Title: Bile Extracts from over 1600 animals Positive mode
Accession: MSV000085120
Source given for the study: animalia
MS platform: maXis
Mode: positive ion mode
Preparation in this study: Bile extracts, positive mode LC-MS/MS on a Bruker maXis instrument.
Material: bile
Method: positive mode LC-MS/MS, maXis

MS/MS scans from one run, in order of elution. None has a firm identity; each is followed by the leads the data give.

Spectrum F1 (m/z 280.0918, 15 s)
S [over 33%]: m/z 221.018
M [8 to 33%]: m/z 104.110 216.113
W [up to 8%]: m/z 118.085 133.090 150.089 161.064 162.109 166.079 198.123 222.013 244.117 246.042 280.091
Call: [M+Na]+ of C8H20NO6P; best candidate, uncertain: Glycero-3-phosphocholine, C[N+](C)(C)CCOP(=O)([O-])OCC(O)CO. Class: Glycerophospholipids.
Peaks: m/z 280.091 C8H20NNaO6P+ (precursor); m/z 222.013 C4H10NNaO6P+ loss of C4H10; m/z 221.018 C5H11NaO6P+ loss of C3H9N; m/z 118.085 C5H12NO2+
Ranked candidates for C8H20NO6P [M+Na]+: 0.58 Glycero-3-phosphocholine, C[N+](C)(C)CCOP(=O)([O-])OCC(O)CO; 0.14 beta-glycerylphosphocholine, C[N+](C)(C)CCOP(=O)([O-])OC(CO)CO; 0.28 not listed

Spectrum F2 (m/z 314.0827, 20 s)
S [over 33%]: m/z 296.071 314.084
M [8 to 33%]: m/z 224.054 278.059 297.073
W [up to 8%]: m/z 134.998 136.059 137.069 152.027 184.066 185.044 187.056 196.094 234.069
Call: [M+Na]+ of C11H17NO8; a weak lead is N-Fructosyl pyroglutamate, O=C(O)C1CCC(=O)N1CC1(O)OC(CO)C(O)C1O or something close to it. A better scan would help confirm this.
Peaks: m/z 314.084 C11H17NNaO8+ (precursor); m/z 296.071 C11H15NNaO7+ loss of H2O; m/z 224.054 C10H10NO5+ loss of CH7NaO3; m/z 187.056 C6H12NaO5+; m/z 185.044 C8H9O5+; m/z 136.059 C4H10NO4+
Ranked candidates for C11H17NO8 [M+Na]+: 0.16 N-Fructosyl pyroglutamate, O=C(O)C1CCC(=O)N1CC1(O)OC(CO)C(O)C1O; 0.08 O=C(O)C1CCC(=O)N1CC1(O)OCC(O)C(O)C1O; 0.76 not listed

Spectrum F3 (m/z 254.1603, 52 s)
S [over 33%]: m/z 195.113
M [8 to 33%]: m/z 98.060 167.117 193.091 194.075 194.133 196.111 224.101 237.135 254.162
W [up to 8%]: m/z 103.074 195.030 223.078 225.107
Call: [M+H]+ of C11H19N5O2; a weak lead is Verpacamide A, NC(N)=NCCCC1NC(=O)C2CCCN2C1=O or something close to it. A better scan would help confirm this.
Peaks: m/z 254.162 C11H20N5O2+ (precursor); m/z 237.135 C11H17N4O2+ loss of NH3; m/z 195.113 C10H15N2O2+ loss of CH5N3; m/z 167.117 C9H15N2O+ loss of C2H5N3O; m/z 103.074 C5H11O2+; m/z 98.060 C5H8NO+
Ranked candidates for C11H19N5O2 [M+H]+: 0.57 Verpacamide A, NC(N)=NCCCC1NC(=O)C2CCCN2C1=O; 0.43 not listed

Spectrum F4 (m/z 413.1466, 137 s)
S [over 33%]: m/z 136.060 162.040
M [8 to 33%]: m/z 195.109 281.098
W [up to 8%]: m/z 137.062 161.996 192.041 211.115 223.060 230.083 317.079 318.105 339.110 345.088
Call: Likely metal adduct ion.

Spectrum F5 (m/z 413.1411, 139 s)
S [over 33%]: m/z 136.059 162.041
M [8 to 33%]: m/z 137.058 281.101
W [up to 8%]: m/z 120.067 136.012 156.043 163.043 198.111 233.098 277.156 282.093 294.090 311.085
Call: Likely N6-Threonylcarbamoyladenosine, CC(O)C(NC(=O)Nc1ncnc2c1ncn2C1OC(CO)C(O)C1O)C(=O)O (C15H20N6O8, [M+H]+). Class: Purine nucleosides.
Peaks: m/z 294.090 C9H16N3O8+; m/z 162.041 C6H4N5O+; m/z 137.058 C8H9O2+
Ranked candidates for C15H20N6O8 [M+H]+: 0.73 N6-Threonylcarbamoyladenosine, CC(O)C(NC(=O)Nc1ncnc2c1ncn2C1OC(CO)C(O)C1O)C(=O)O; 0.27 not listed

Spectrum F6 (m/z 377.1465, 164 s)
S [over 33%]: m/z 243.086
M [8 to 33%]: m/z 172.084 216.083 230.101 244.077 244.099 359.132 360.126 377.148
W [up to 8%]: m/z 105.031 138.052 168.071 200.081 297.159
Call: Likely Riboflavin, Cc1cc2nc3c(=O)[nH]c(=O)nc-3n(CC(O)C(O)C(O)CO)c2cc1C (C17H20N4O6, [M+H]+). Class: Pteridines and derivatives.
Peaks: m/z 359.132 C17H19N4O5+ loss of H2O; m/z 230.101 C10H16NO5+; m/z 200.081 C11H10N3O+; m/z 172.084 C10H10N3+
Ranked candidates for C17H20N4O6 [M+H]+: 0.78 Riboflavin, Cc1cc2nc3c(=O)[nH]c(=O)nc-3n(CC(O)C(O)C(O)CO)c2cc1C; 0.06 Cc1cc2nc3[nH]c(=O)n(CC(O)C(O)C(O)CO)c(=O)c3nc2cc1C; 0.05 Cc1cc2nc(-c3nnco3)c(=O)n(CC(O)C(O)C(O)CO)c2cc1C; 0.11 not listed

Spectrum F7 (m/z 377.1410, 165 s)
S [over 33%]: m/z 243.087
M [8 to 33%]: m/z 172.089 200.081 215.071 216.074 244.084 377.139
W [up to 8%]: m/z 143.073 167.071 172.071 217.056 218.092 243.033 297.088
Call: [M+H]+ of C17H20N4O6; best candidate, uncertain: Riboflavin, Cc1cc2nc3c(=O)[nH]c(=O)nc-3n(CC(O)C(O)C(O)CO)c2cc1C. Class: Pteridines and derivatives.
Peaks: m/z 377.139 C17H21N4O6+ (precursor); m/z 244.084 C16H10N3+; m/z 243.033 C7H7N4O6+; m/z 217.056 C6H9N4O5+; m/z 216.074 C11H10N3O2+; m/z 215.071 C13H11O3+; m/z 200.081 C11H10N3O+; m/z 172.071 C6H10N3O3+
Ranked candidates for C17H20N4O6 [M+H]+: 0.58 Riboflavin, Cc1cc2nc3c(=O)[nH]c(=O)nc-3n(CC(O)C(O)C(O)CO)c2cc1C; 0.42 not listed

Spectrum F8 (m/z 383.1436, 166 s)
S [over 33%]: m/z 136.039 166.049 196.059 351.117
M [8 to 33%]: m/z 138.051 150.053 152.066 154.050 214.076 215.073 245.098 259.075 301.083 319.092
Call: Tentative composition C17H23N2O8+. Another ion of the same compound would help confirm this.
Peaks: m/z 351.117 C16H19N2O7+ loss of CH4O; m/z 319.092 C15H15N2O6+ loss of C2H8O2; m/z 301.083 C15H13N2O5+ loss of C2H10O3; m/z 215.073 C6H15O8+; m/z 196.059 C9H10NO4+; m/z 166.049 C8H8NO3+; m/z 154.050 C7H8NO3+; m/z 150.053 C8H8NO2+; m/z 136.039 C7H6NO2+
